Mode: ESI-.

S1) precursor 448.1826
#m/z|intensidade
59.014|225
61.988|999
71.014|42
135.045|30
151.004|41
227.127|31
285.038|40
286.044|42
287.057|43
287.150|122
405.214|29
Fragments with one fitting formula: 59.014 C2H3O2-. CE 27.5.

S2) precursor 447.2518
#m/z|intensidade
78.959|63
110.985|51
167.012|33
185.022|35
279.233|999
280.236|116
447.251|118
Tentatively CCCCCC=CCC=CCCCCCCCC(=O)OCC(O)COP(=O)(O)OC or a related isomer (C22H41O7P, [M-H]-). Likely class: Glycerophospholipids. Estimated probability 0.55. CE 27.5.
Peak assignments: 78.959: O3P-; 110.985: CH4O4P-; 279.233: C18H31O2-; 447.251: C22H40O7P- precursor
Ranked candidates for C22H41O7P [M-H]-: CCCCCC=CCC=CCCCCCCCC(=O)OCC(O)COP(=O)(O)OC, p=55%; CCCCCC=CCC=CCCCCCCCC(=O)OC(CO)COP(=O)(O)OC (in silico), p=6%; none of these, p=39%

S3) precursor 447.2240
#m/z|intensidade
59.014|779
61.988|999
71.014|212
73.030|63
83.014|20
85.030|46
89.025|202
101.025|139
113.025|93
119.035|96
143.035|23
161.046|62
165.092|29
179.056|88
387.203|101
The ion is C21H35O10-. Likely class: Prenol lipids. Estimated probability 1.00. CE 27.5.
Peak assignments: 59.014: C2H3O2-; 71.014: C3H3O2-; 73.030: C3H5O2-; 85.030: C4H5O2-; 89.025: C3H5O3-; 101.025: C4H5O3-; 113.025: C5H5O3-; 119.035: C4H7O4-; 161.046: C6H9O5-; 179.056: C6H11O6-; 387.203: C19H31O8- loss of C2H4O2

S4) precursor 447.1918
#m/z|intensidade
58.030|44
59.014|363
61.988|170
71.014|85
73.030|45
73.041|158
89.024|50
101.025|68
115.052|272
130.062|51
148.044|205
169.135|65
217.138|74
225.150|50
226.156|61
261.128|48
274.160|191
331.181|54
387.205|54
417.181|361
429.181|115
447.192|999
Candidate ion formulas, none certain: C18H31N4O7S- (score 0.43, explains 97%). Losses from the precursor: H2O to 429.181, CH2O to 417.181. Fragments with one fitting formula: 169.135 C9H17N2O-, 115.052 C4H7N2O2-, 101.025 C4H5O3-, 89.024 C3H5O3-, 73.041 C2H5N2O-, 73.030 C3H5O2-, 71.014 C3H3O2-, 59.014 C2H3O2-, 58.030 C2H4NO-. CE 27.5.

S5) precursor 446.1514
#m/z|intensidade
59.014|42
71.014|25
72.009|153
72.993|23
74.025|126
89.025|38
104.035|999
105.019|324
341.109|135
Ion formula probably C15H28NO14-. Estimated probability 0.66. CE 27.5.
Peak assignments: 59.014: C2H3O2-; 72.009: C2H2NO2-; 74.025: C2H4NO2-; 104.035: C3H6NO3-; 105.019: C3H5O4-; 341.109: C12H21O11-

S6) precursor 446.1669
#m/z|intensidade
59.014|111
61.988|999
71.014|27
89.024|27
Candidate ion formulas, none certain: C19H28NO11- (score 0.86, explains 95%). Fragments with one fitting formula: 59.014 C2H3O2-. CE 27.5.

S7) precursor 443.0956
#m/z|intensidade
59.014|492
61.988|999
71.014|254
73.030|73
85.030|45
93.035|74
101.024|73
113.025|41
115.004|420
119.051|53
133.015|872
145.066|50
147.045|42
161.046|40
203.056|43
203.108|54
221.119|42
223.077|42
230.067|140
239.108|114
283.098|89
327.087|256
Candidate ion formulas, none certain: C14H23N2O12S- (score 0.19, explains 100%). Fragments with one fitting formula: 115.004 C4H3O4-, 101.024 C4H5O3-, 93.035 C6H5O-, 73.030 C3H5O2-, 71.014 C3H3O2-, 59.014 C2H3O2-. CE 27.5.

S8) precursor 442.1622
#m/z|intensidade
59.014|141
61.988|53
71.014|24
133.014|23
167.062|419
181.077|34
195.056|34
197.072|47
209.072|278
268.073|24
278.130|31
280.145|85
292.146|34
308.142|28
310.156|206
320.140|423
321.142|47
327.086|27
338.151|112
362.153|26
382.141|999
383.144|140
Candidate ion formulas, none certain: C22H24N3O7- (score 0.46, explains 91%). Losses from the precursor: C2H4O2 to 382.141. Fragments with one fitting formula: 59.014 C2H3O2-. CE 27.5.

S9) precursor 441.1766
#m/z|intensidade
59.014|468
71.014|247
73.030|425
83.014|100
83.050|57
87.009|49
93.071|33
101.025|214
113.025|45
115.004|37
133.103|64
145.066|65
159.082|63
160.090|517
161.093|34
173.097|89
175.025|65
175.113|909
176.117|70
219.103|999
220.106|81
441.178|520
Likely formula C21H30O10 ([M-H]-, ion C21H29O10-). Estimated probability 0.78. CE 27.5.
Peak assignments: 59.014: C2H3O2-; 71.014: C3H3O2-; 73.030: C3H5O2-; 83.014: C4H3O2-; 83.050: C5H7O-; 87.009: C3H3O3-; 101.025: C4H5O3-; 113.025: C5H5O3-; 133.103: C10H13-; 145.066: C10H9O-; 159.082: C11H11O-; 160.090: C11H12O-•; 173.097: C12H13O-; 175.025: C6H7O6-; 175.113: C12H15O-; 219.103: C13H15O3-; 441.178: C21H29O10- precursor

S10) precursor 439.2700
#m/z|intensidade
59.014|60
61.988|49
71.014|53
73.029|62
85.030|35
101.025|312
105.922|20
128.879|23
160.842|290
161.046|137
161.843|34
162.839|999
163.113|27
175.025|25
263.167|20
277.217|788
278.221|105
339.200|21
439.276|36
Likely formula C24H40O7 ([M-H]-, ion C24H39O7-). CE 27.5.

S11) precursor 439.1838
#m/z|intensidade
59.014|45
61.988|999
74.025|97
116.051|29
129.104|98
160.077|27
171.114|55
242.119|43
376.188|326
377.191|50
Candidate ion formulas, none certain: C19H27N4O8- (score 0.31, explains 94%); C20H31N4O3S2- (score 0.09, explains 100%). Fragments with one fitting formula: 171.114 C8H15N2O2-, 129.104 C6H13N2O-, 74.025 C2H4NO2-. CE 27.5.

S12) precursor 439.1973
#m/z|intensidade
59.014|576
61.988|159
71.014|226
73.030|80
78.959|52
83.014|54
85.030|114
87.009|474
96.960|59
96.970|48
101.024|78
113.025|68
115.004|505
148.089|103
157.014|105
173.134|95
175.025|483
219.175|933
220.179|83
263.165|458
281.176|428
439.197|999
Ion formula probably C22H31O9-. Estimated probability 0.80. CE 27.5.
Peak assignments: 59.014: C2H3O2-; 71.014: C3H3O2-; 73.030: C3H5O2-; 83.014: C4H3O2-; 85.030: C4H5O2-; 87.009: C3H3O3-; 101.024: C4H5O3-; 113.025: C5H5O3-; 115.004: C4H3O4-; 148.089: C10H12O-•; 157.014: C6H5O5-; 173.134: C13H17-; 175.025: C6H7O6-; 219.175: C15H23O-; 263.165: C16H23O3-; 281.176: C16H25O4-; 439.197: C22H31O9- precursor

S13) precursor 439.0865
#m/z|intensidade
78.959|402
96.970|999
Ion formula probably C12H24O15P-. Estimated probability 0.67. CE 27.5.
Peak assignments: 78.959: O3P-; 96.970: H2O4P-

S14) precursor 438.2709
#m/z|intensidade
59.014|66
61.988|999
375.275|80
Candidate ion formulas, none certain: C20H40NO9- (score 0.88, explains 89%); C21H44NO4S2- (score 0.09, explains 94%). Fragments with one fitting formula: 59.014 C2H3O2-. CE 27.5.

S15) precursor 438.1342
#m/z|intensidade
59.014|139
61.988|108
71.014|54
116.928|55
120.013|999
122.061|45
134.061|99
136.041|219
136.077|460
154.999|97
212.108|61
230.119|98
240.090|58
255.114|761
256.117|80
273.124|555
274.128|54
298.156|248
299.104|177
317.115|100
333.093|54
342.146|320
Candidate ion formulas, none certain: C19H24N3O7S- (score 0.73, explains 97%). Under C19H24N3O7S-: assigned ions: 342.146 C18H20N3O4-, 333.093 C16H17N2O4S-, 317.115 C16H17N2O5-, 299.104 C16H15N2O4-, 298.156 C17H20N3O2-, 273.124 C15H17N2O3-, 255.114 C15H15N2O2-, 230.119 C14H16NO2-, 136.077 C8H10NO-, 136.041 C7H6NO2-, 134.061 C8H8NO-, 122.061 C7H8NO-, 120.013 C3H6NO2S-, 71.014 C3H3O2-, 59.014 C2H3O2-. CE 27.5.

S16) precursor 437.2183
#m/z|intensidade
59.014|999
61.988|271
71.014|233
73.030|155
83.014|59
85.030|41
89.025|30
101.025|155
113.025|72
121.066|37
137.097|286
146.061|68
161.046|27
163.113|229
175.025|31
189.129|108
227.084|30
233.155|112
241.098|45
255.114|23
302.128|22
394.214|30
Ion formula probably C23H33O8-. Estimated probability 0.63. CE 27.5.
Peak assignments: 59.014: C2H3O2-; 71.014: C3H3O2-; 73.030: C3H5O2-; 83.014: C4H3O2-; 85.030: C4H5O2-; 101.025: C4H5O3-; 113.025: C5H5O3-; 137.097: C9H13O-; 163.113: C11H15O-; 189.129: C13H17O-; 233.155: C15H21O2-

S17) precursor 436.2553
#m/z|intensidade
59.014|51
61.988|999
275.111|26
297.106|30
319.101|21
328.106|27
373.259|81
Candidate ion formulas, none certain: C20H38NO9- (score 0.80, explains 72%). Fragments with one fitting formula: 59.014 C2H3O2-. CE 27.5.

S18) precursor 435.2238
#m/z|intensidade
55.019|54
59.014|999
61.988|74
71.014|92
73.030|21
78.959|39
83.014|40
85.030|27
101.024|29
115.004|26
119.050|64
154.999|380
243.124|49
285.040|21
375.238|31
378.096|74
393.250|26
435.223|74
Ion formula probably C20H35O10-. Estimated probability 0.56. CE 27.5.
Peak assignments: 55.019: C3H3O-; 59.014: C2H3O2-; 71.014: C3H3O2-; 83.014: C4H3O2-; 119.050: C8H7O-; 243.124: C12H19O5-; 435.223: C20H35O10- precursor

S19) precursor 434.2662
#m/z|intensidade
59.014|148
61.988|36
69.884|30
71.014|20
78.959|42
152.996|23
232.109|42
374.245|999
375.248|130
Likely formula C21H33N3O3 ([M+CH3COO]-, ion C23H36N3O5-). Likely class: Benzene and substituted derivatives. Estimated probability 0.77. CE 27.5.
Peak assignments: 59.014: C2H3O2-; 232.109: C12H14N3O2-; 374.245: C21H32N3O3- loss of C2H4O2
Ranked candidates for C21H33N3O3 [M+CH3COO]-: CC(C)(C)C(=O)Nc1cc(NC(=O)C(C)(C)C)cc(NC(=O)C(C)(C)C)c1, p=49%; N-[3,5-bis(3-methylbutanoylamino)phenyl]-3-methylbutanamide, CC(C)CC(=O)Nc1cc(NC(=O)CC(C)C)cc(NC(=O)CC(C)C)c1, p=4%; none of these, p=47%

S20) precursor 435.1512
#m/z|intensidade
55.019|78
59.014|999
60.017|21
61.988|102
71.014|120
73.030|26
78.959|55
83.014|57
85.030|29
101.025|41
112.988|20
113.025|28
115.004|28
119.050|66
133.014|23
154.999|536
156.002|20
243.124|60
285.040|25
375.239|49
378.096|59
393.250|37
Ion formula probably C18H27O12-. Estimated probability 0.89. CE 27.5.
Peak assignments: 55.019: C3H3O-; 59.014: C2H3O2-; 71.014: C3H3O2-; 83.014: C4H3O2-; 101.025: C4H5O3-; 119.050: C8H7O-; 243.124: C12H19O5-

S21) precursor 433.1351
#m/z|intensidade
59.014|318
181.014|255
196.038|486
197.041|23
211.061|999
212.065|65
Likely formula C16H22O10 ([M+CH3COO]-, ion C18H25O12-). Estimated probability 0.85. CE 27.5.
Peak assignments: 59.014: C2H3O2-; 181.014: C8H5O5-; 196.038: C9H8O5-•; 211.061: C10H11O5-

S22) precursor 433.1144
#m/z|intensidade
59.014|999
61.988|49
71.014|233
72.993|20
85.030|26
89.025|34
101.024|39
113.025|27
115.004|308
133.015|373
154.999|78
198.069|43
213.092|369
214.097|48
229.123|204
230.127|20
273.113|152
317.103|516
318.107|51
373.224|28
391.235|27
Ion formula probably C21H21O10-. Estimated probability 0.63. CE 27.5.
Peak assignments: 59.014: C2H3O2-; 71.014: C3H3O2-; 115.004: C4H3O4-; 133.015: C4H5O5-; 213.092: C14H13O2-; 229.123: C15H17O2-; 273.113: C16H17O4-; 317.103: C17H17O6-

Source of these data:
Source given for the study: Carica papaya
Mass spectrometer: Q Exactive
Data set: Reference metabolome of Carica papaya, several tissues, redundant spectra removed
